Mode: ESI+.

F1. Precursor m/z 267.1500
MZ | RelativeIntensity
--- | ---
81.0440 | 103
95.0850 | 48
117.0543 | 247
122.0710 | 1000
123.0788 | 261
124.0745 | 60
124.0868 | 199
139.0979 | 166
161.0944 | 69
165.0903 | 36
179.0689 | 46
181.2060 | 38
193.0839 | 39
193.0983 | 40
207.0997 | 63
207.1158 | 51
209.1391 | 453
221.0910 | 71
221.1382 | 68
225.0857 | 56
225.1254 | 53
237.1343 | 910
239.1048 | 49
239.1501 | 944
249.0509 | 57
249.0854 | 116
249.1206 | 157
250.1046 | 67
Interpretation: By mass alone: 81.0440 C4H5N2+. It comes off at 1.1 min.

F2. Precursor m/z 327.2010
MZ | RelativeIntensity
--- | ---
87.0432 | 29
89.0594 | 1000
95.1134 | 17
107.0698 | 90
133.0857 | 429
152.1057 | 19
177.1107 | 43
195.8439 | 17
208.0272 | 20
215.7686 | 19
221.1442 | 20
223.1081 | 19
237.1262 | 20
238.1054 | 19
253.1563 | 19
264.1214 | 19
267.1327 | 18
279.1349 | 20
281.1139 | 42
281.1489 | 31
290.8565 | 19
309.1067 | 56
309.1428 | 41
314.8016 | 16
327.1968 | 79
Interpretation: [M+H]+ of C14H30O8, probably heptaethylene glycol, OCCOCCOCCOCCOCCOCCOCCO. It comes off at 2.2 min.
Peak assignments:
  89.0594 C4H9O2+
  107.0698 C4H11O3+
  133.0857 C6H13O3+
  327.1968 C14H31O8+ (precursor)
Chance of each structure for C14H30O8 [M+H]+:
  heptaethylene glycol, OCCOCCOCCOCCOCCOCCOCCO (90%)
  not listed (10%)

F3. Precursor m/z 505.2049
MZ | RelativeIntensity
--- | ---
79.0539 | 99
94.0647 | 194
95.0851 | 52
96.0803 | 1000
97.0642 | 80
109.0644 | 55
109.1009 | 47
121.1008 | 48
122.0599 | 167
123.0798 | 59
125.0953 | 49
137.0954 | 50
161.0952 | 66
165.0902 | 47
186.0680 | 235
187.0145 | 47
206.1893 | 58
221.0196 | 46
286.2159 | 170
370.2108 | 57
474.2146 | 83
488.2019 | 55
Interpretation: By mass alone: 123.0798 C8H11O+, 122.0599 C7H8NO+, 109.0644 C7H9O+, 97.0642 C6H9O+, 96.0803 C6H10N+, 95.0851 C7H11+, 94.0647 C6H8N+, 79.0539 C6H7+. It comes off at 10.7 min.

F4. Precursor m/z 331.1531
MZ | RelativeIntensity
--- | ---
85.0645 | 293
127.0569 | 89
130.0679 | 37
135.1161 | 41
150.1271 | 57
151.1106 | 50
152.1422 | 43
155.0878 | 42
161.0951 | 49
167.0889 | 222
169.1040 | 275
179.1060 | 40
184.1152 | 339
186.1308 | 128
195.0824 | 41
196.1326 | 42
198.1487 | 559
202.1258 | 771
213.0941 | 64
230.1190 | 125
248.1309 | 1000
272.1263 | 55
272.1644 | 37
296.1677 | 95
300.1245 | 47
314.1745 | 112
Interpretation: By mass alone: 150.1271 C10H16N+, 85.0645 C5H9O+. It comes off at 11.1 min.

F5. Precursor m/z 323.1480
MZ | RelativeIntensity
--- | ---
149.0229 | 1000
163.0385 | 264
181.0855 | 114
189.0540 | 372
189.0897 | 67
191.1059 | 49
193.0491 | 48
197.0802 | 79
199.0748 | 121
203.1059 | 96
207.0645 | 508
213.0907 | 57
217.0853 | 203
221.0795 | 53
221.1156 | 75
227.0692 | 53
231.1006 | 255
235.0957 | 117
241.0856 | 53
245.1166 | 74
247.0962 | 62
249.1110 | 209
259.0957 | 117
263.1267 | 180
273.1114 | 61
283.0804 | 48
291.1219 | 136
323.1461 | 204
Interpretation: Likely formula C17H22O6 ([M+H]+, ion C17H23O6+). A better scan would help confirm this. It comes off at 12.0 min.
Peak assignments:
  149.0229 C8H5O3+
  163.0385 C9H7O3+
  181.0855 C10H13O3+
  189.0540 C11H9O3+
  189.0897 C12H13O2+
  191.1059 C12H15O2+
  193.0491 C10H9O4+
  197.0802 C10H13O4+
  203.1059 C13H15O2+
  207.0645 C11H11O4+
  213.0907 C14H13O2+
  217.0853 C13H13O3+
  221.0795 C12H13O4+
  227.0692 C14H11O3+
  231.1006 C14H15O3+
  235.0957 C13H15O4+
  241.0856 C15H13O3+
  245.1166 C15H17O3+
  247.0962 C14H15O4+
  249.1110 C14H17O4+
  259.0957 C15H15O4+
  263.1267 C15H19O4+
  273.1114 C16H17O4+
  291.1219 C16H19O5+
  323.1461 C17H23O6+ (precursor)

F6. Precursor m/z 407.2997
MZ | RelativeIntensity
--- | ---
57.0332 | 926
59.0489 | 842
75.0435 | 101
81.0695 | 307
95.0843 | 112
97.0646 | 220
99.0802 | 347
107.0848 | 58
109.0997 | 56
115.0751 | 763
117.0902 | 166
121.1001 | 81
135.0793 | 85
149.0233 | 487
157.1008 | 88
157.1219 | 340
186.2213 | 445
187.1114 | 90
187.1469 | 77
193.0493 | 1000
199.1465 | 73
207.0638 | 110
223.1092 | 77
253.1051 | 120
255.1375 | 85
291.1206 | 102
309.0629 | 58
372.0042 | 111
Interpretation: Likely formula C21H42O7 ([M+H]+, ion C21H43O7+). Class: Organooxygen compounds. It comes off at 15.0 min.
Peak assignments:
  57.0332 C3H5O+
  59.0489 C3H7O+
  75.0435 C3H7O2+
  81.0695 C6H9+
  95.0843 C7H11+
  97.0646 C6H9O+
  99.0802 C6H11O+
  107.0848 C8H11+
  115.0751 C6H11O2+
  117.0902 C6H13O2+
  121.1001 C9H13+
  135.0793 C9H11O+
  157.1008 C12H13+
  157.1219 C9H17O2+
  187.1114 C13H15O+
  187.1469 C14H19+
Chance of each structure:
  C=CCOCC(C)OCC(C)OCC(C)OCC(C)OCC(C)OCC(C)O as [M+H]+ (49%)
  PPG (7), CC(O)COC(C)COC(C)COC(C)COC(C)COC(C)COC(C)CO as [M+H-H2O]+ (4%)
  not listed (47%)

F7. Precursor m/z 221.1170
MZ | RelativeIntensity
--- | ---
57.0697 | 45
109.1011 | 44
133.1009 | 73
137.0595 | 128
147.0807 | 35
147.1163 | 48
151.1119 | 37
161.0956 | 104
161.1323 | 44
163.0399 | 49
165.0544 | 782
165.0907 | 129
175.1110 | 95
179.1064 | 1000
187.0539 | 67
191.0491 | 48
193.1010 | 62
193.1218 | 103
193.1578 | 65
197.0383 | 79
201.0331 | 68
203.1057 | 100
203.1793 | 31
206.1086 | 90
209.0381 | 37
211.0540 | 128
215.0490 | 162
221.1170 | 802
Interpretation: Likely formula C13H16O3 ([M+H]+, ion C13H17O3+). It comes off at 19.0 min.
Peak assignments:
  57.0697 C4H9+
  109.1011 C8H13+
  133.1009 C10H13+
  137.0595 C8H9O2+
  147.1163 C11H15+
  161.0956 C11H13O+
  165.0544 C9H9O3+
  165.0907 C10H13O2+
  175.1110 C12H15O+
  179.1064 C11H15O2+
  193.1218 C12H17O2+
  203.1057 C13H15O2+
  221.1170 C13H17O3+ (precursor)

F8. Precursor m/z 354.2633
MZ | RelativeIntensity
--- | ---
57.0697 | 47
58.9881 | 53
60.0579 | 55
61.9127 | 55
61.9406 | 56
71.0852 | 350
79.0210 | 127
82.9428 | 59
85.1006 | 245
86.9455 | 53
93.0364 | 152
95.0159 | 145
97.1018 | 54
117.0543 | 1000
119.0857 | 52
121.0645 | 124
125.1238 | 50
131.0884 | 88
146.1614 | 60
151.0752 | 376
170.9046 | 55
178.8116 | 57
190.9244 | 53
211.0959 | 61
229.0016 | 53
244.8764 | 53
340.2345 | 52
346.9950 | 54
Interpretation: Composition C20H36NO4+; not identified further. A better scan would help confirm this. It comes off at 20.6 min.
Peak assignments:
  57.0697 C4H9+
  71.0852 C5H11+
  85.1006 C6H13+
  97.1018 C7H13+
  117.0543 C5H9O3+
  119.0857 C9H11+
  121.0645 C8H9O+
  151.0752 C9H11O2+
  211.0959 C11H15O4+

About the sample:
Source given for the study: environmental samples
Acquired on: Q Exactive
Preparation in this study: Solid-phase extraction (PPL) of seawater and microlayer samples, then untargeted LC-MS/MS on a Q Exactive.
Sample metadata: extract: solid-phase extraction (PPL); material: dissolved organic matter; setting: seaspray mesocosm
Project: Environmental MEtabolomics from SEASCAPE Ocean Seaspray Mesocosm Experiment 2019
